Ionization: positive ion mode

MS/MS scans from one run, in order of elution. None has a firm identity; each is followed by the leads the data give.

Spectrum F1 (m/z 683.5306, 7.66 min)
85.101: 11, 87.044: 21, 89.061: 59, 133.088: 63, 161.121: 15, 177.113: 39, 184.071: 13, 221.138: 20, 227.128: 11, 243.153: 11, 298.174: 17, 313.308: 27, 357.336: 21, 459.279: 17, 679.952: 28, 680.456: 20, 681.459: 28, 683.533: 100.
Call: Ion formula probably C36H75O11+. A better scan would help confirm this.

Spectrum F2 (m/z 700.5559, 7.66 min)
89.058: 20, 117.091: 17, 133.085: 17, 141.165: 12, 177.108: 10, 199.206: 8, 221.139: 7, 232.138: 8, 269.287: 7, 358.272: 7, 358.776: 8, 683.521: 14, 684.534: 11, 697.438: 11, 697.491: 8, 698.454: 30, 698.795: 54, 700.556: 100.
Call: Ion formula probably C36H78NO11+. A better scan would help confirm this.

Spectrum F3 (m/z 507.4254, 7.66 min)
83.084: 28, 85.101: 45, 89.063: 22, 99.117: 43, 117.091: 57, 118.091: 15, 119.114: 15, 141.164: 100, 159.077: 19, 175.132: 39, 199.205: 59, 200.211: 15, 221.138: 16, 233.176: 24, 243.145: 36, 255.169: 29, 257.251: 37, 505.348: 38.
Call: Ion formula probably C28H59O7+.

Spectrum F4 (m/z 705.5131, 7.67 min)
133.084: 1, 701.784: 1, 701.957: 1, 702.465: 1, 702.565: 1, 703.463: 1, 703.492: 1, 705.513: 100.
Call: Ion formula probably C36H74NaO11+. This ion alone may not settle the call.

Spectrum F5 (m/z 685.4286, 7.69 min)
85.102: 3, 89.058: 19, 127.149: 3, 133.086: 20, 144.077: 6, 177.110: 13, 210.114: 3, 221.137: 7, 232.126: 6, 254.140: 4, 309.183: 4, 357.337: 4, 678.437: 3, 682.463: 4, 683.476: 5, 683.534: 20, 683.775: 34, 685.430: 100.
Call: Low-mass fragments fit 144.077 C5H10N3O2+, 133.086 C6H13O3+, 127.149 C9H19+. Possible markers: 133.086 (polyethylene glycol unit). No confident formula. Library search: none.

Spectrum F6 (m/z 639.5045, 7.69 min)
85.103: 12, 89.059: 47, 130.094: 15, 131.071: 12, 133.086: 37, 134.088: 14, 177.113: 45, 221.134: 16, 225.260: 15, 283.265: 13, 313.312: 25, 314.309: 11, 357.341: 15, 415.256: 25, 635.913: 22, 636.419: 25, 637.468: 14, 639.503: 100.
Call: Ion formula probably C34H71O10+. A better scan would help confirm this.

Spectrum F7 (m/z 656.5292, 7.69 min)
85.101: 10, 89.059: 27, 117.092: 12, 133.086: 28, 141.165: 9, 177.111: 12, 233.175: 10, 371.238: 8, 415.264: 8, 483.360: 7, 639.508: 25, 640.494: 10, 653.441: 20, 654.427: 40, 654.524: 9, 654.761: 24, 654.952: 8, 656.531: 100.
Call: Ion formula probably C34H74NO10+.

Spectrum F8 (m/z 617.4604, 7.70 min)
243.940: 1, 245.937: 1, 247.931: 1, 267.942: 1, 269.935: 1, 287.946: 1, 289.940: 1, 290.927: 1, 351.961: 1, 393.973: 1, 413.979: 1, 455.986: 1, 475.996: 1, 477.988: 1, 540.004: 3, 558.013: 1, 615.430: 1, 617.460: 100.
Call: Ion formula probably C32H66NaO9+. This ion alone may not settle the call.

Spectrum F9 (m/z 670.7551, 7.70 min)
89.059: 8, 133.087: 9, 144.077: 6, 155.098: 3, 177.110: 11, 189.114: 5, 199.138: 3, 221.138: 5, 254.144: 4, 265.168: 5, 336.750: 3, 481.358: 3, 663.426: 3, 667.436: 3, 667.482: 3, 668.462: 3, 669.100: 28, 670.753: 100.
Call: Low-mass fragments fit 89.059 C4H9O2+. Possible markers: 89.059 (polyethylene glycol unit). No confident formula. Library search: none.

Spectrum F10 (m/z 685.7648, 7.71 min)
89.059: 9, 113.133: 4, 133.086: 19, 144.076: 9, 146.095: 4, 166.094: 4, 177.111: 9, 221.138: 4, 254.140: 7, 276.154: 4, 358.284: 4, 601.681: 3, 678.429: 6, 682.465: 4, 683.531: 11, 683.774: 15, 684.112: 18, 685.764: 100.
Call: Low-mass fragments fit 133.086 C6H13O3+, 113.133 C8H17+, 89.059 C4H9O2+. Possible markers: 133.086 (polyethylene glycol unit), 89.059 (polyethylene glycol unit). No confident formula. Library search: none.

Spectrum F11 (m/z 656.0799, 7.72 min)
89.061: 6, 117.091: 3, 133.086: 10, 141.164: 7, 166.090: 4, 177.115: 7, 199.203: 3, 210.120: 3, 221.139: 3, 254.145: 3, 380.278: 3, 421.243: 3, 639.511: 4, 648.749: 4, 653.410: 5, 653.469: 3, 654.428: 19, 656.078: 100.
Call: Low-mass fragments fit 141.164 C10H21+, 133.086 C6H13O3+. Possible markers: 133.086 (polyethylene glycol unit). No confident formula. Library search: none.

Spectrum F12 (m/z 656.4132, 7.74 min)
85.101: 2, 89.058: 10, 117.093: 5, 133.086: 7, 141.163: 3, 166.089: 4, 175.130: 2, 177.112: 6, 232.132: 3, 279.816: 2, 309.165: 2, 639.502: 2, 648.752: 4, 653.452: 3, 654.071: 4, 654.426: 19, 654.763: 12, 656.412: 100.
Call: Low-mass fragments fit 141.163 C10H21+, 133.086 C6H13O3+, 85.101 C6H13+. Possible markers: 133.086 (polyethylene glycol unit). No confident formula. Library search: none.

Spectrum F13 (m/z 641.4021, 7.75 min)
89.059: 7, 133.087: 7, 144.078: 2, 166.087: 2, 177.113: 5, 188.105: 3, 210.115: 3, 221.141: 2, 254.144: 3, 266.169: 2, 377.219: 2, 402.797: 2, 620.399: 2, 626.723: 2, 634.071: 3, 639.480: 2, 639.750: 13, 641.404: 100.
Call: Ion formula probably C36H58NaO8+. A better scan would help confirm this.

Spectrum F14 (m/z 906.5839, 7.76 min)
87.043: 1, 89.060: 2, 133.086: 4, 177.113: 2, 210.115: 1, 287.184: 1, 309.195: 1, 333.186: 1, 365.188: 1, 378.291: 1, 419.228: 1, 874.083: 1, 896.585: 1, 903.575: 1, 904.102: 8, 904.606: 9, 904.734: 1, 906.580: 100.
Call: Low-mass fragments fit 89.060 C4H9O2+, 87.043 C4H7O2+. Possible markers: 89.060 (polyethylene glycol unit). No confident formula. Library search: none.

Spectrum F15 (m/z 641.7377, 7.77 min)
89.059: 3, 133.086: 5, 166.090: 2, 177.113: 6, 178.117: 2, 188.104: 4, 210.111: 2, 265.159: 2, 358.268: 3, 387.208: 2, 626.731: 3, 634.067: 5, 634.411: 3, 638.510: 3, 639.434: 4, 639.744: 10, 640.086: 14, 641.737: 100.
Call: Low-mass fragments fit 133.086 C6H13O3+, 89.059 C4H9O2+. Possible markers: 133.086 (polyethylene glycol unit), 89.059 (polyethylene glycol unit). No confident formula. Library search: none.

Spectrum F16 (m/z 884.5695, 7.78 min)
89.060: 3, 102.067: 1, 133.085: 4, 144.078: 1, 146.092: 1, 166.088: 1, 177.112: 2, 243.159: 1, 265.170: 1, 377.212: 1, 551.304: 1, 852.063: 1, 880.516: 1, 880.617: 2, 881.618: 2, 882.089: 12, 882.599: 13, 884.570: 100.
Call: Low-mass fragments fit 146.092 C5H12N3O2+, 89.060 C4H9O2+. Possible markers: 89.060 (polyethylene glycol unit). No confident formula. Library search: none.

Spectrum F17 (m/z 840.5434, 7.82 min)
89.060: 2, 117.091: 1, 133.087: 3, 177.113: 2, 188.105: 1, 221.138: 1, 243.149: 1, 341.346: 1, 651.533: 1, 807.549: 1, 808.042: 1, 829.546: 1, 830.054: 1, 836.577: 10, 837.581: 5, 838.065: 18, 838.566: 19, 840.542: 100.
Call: Low-mass fragments fit 133.087 C6H13O3+, 89.060 C4H9O2+. No confident formula. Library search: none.

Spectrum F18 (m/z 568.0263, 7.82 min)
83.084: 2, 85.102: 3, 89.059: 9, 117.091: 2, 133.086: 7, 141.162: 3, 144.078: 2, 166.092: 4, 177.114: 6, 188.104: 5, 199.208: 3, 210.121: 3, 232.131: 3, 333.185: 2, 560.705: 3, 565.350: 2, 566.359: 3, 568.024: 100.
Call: Low-mass fragments fit 133.086 C6H13O3+, 117.091 C6H13O2+. Possible markers: 133.086 (polyethylene glycol unit). No confident formula. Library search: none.

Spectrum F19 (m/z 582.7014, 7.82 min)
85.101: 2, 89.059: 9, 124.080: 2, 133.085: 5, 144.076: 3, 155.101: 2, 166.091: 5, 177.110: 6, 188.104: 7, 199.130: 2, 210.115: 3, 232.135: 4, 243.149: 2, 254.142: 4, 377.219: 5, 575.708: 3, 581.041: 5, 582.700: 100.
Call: Low-mass fragments fit 85.101 C6H13+. No confident formula. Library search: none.

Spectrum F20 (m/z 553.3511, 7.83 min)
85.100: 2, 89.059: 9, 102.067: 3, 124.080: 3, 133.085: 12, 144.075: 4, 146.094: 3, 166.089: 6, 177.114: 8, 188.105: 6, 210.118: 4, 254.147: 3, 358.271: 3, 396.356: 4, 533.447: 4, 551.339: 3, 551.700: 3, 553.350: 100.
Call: Ion formula probably C32H50NaO6+. A better scan would help confirm this.

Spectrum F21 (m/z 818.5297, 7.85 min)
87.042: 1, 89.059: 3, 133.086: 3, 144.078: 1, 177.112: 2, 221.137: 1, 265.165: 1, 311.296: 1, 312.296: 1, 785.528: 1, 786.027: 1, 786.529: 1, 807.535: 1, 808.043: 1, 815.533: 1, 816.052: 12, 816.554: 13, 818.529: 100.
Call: Ion formula probably C46H77NO9P+. A better scan would help confirm this.

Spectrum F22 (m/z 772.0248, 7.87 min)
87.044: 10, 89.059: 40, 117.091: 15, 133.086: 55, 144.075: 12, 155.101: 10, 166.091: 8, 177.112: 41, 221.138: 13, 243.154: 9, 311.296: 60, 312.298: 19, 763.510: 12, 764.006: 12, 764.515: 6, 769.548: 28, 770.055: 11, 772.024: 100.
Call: Low-mass fragments fit 117.091 C6H13O2+, 89.059 C4H9O2+, 87.044 C4H7O2+. Possible markers: 89.059 (polyethylene glycol unit). No confident formula. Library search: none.

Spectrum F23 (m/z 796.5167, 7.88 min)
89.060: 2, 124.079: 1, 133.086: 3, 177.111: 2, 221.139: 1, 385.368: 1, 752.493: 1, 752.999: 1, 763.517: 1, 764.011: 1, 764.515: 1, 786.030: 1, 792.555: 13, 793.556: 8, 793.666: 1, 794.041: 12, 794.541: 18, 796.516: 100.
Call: Low-mass fragments fit 133.086 C6H13O3+, 89.060 C4H9O2+. No confident formula. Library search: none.

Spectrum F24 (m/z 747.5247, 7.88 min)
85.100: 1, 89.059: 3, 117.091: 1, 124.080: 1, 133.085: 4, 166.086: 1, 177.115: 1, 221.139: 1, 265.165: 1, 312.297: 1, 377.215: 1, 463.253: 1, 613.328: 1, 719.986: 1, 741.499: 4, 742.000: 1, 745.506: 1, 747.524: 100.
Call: Ion formula probably C38H76NaO12+. A better scan would help confirm this.

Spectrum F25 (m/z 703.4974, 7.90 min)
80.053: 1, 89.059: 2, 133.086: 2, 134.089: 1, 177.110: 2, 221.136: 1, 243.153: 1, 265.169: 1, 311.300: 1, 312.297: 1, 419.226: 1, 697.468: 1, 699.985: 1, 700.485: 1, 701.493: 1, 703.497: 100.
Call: Ion formula probably C36H72NaO11+. A better scan would help confirm this.
